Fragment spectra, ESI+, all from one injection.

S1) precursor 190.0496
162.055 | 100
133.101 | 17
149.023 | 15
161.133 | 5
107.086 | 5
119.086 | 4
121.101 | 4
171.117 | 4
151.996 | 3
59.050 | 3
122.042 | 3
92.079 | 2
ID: [M+H]+ of C10H7NO3; best candidate, uncertain: Kynurenic acid, O=C(O)c1cc(=O)c2ccccc2[nH]1. A better scan would help confirm this. Estimated probability 0.52. Retention 5.6 min.
Possible structures for C10H7NO3 [M+H]+ (probability): Kynurenic acid, O=C(O)c1cc(=O)c2ccccc2[nH]1, p=0.52; something else, p=0.48

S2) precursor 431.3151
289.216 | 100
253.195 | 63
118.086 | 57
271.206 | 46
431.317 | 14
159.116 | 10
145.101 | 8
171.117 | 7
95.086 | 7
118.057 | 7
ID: Main product ions: 289.216 C19H29O2+, 253.195 C19H25+. Ion C27H43O4+, likely [M+H]+ of C27H42O4; structure open. Estimated probability 0.85. Retention 5.8 min.
Possible structures for C27H42O4 [M+H]+ (probability): 1beta-Hydroxycrabbogenin, C=C1CCC2(OC1)OC1CC3C4CCC5CC(O)CC(O)C5(C)C4CCC3(C)C1C2C, p=0.15; something else, p=0.85

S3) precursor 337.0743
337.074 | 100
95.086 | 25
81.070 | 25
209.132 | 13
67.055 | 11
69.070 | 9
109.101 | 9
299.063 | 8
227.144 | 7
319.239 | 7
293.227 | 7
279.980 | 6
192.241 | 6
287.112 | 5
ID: Fragments with one fitting formula: 109.101 C8H13+, 95.086 C7H11+, 81.070 C6H9+, 69.070 C5H9+, 67.055 C5H7+. Retention 5.9 min.

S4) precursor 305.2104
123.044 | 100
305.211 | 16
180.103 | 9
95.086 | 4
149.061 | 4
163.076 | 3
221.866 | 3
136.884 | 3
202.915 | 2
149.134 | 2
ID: Fragments: 123.044 C7H7O2+, 95.086 C7H11+. Ion formula probably C19H29O3+. Estimated probability 0.63. Retention 5.7 min.

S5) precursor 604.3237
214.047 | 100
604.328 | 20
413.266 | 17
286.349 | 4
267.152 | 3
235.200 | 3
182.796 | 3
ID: Ion C34H47NNaO7+, likely [M+Na]+ of C34H47NO7; structure open. A better scan would help confirm this. Estimated probability 0.78. Retention 5.9 min.
Possible structures for C34H47NO7 [M+Na]+ (probability): CC(CCC(=O)O)C1CCC2C3C(O)CC4CC(OC(=O)CC5C(=O)Nc6ccccc65)CCC4(C)C3CC(O)C12C (in silico), p=0.14; something else, p=0.86

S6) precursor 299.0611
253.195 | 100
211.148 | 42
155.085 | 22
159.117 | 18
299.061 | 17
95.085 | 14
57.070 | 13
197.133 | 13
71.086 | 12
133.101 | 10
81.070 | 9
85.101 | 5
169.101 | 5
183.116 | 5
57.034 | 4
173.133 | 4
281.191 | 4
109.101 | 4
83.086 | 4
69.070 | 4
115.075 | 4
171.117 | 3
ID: Reads as metal adduct ion. A better scan would help confirm this. Estimated probability 0.73. Retention 5.9 min.

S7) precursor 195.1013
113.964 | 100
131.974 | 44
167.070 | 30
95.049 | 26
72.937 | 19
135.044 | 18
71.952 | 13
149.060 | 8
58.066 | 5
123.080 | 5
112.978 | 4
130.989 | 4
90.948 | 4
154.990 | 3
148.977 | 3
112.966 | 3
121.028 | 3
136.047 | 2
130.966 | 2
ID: Ion C11H15O3+, likely [M+H]+ of C11H14O3; structure open. Much of the strong signal is not assigned to this ion. Retention 5.6 min.

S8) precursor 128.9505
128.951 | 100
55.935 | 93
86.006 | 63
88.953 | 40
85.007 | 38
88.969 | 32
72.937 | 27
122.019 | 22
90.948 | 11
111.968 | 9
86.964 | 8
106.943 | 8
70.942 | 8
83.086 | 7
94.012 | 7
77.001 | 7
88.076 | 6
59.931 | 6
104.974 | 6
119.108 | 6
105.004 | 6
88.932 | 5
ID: Reads as inorganic or metal-containing ion. Estimated probability 0.80. Retention 5.9 min.

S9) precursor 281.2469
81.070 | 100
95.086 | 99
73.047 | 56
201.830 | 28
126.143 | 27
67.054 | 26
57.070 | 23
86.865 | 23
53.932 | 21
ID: Ion C18H33O2+, likely [M+H]+ of C18H32O2; structure open. Estimated probability 0.70. Retention 5.9 min.

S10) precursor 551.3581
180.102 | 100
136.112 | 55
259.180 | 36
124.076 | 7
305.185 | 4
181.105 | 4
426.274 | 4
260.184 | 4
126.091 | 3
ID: Candidate ion formulas, none certain: C32H47N4O4+, score 0.11. Fragments with one fitting formula: 136.112 C9H14N+, 124.076 C7H10NO+. Retention 5.8 min.

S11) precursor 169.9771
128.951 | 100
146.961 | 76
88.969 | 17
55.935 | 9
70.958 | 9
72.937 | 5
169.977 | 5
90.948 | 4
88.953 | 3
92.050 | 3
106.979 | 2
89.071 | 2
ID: Reads as inorganic or metal-containing ion. Estimated probability 0.80. Retention 5.9 min.

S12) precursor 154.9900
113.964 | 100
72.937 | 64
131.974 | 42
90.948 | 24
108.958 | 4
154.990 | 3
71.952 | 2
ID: Reads as inorganic or metal-containing ion. Estimated probability 0.80. Retention 5.8 min.

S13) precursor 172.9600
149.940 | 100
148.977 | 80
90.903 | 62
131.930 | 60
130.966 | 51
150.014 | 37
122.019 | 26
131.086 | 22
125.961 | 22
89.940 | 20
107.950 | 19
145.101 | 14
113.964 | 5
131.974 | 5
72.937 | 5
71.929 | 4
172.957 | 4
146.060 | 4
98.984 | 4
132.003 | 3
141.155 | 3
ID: Reads as inorganic or metal-containing ion. Estimated probability 0.80. Retention 5.9 min.

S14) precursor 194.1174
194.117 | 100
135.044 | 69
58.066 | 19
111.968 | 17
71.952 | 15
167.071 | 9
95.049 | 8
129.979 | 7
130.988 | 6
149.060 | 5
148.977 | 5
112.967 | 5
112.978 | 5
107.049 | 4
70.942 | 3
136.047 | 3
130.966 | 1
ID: Ion C11H16NO2+, likely [M]+ of C11H16NO2; structure open. Estimated probability 0.80. Retention 5.6 min.
Possible structures for C11H16NO2 [M]+ (probability): (4-carboxyphenyl)methyl-trimethylazanium, C[N+](C)(C)Cc1ccc(C(=O)O)cc1, p=0.48; (3-carboxyphenyl)methyl-trimethylazanium, C[N+](C)(C)Cc1cccc(C(=O)O)c1, p=0.03; something else, p=0.49

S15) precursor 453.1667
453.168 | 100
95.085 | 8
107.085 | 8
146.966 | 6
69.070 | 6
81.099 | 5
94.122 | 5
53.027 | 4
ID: Ion formula probably C24H30KO6+. A better scan would help confirm this. Estimated probability 0.81. Retention 5.6 min.

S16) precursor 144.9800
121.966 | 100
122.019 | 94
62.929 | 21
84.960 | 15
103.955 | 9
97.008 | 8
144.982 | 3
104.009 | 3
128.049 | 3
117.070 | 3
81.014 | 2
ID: Reads as inorganic or metal-containing ion. Estimated probability 0.80. Retention 5.6 min.

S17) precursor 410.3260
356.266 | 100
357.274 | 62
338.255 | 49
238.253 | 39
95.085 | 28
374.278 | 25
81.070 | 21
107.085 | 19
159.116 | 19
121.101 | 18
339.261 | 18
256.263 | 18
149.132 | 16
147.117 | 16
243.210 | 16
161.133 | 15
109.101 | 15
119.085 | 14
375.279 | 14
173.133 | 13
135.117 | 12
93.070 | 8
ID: The ion is C24H44NO4+. Retention 5.8 min.

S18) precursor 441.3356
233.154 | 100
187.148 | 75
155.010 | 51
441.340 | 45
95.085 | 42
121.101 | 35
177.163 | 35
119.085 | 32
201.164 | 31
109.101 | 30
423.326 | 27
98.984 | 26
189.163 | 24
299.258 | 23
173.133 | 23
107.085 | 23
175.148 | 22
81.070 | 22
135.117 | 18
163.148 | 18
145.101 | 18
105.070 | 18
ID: The ion is C29H45O3+. A better scan would help confirm this. Estimated probability 0.98. Retention 5.9 min.
Possible structures for C29H44O3 [M+H]+ (probability): Akebonic Acid, C=C1CCC2(C(=O)O)CCC3(C)C(=CCC4C5(C)CCC(O)C(C)(C)C5CCC43C)C2C1, p=0.11; something else, p=0.89

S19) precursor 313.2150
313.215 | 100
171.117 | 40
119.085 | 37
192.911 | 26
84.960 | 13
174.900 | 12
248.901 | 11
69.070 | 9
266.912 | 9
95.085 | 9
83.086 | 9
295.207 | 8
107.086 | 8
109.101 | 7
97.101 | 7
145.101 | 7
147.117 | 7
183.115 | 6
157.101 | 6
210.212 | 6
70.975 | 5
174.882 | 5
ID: Peaks explained: 171.117 C13H15+, 119.085 C9H11+. Ion formula probably C21H29O2+. Estimated probability 0.74. Retention 5.8 min.

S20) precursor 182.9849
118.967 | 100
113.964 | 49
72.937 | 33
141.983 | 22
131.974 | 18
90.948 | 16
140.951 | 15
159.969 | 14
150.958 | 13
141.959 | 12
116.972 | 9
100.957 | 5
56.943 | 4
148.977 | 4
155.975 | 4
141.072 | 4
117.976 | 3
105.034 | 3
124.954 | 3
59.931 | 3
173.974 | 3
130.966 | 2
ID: Reads as inorganic or metal-containing ion. Estimated probability 0.80. Retention 5.9 min.

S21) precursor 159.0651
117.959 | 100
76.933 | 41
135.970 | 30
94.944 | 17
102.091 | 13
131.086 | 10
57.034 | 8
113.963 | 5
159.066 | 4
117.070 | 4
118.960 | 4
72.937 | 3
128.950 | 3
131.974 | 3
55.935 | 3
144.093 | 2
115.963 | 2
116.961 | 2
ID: Reads as inorganic or metal-containing ion. A better scan would help confirm this. Estimated probability 0.78. Retention 5.9 min.

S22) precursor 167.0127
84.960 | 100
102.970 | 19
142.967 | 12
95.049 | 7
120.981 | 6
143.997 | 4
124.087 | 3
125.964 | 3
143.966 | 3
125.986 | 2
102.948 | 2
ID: Reads as inorganic or metal-containing ion. Estimated probability 0.80. Retention 5.6 min.

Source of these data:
Source: Mus musculus
Mass spectrometer: Q Exactive
Sample metadata: strain: C57BL/6N; time: surgery; treatment: MV; extract: methanol-water (1:1); sleep: ad libitum; latitude and longitude as deposited: 42.06 N, 87.67 W; material: stool; method: C18 reverse phase, positive mode, Q Exactive
Dataset: ONR Primary - Stool
Accession: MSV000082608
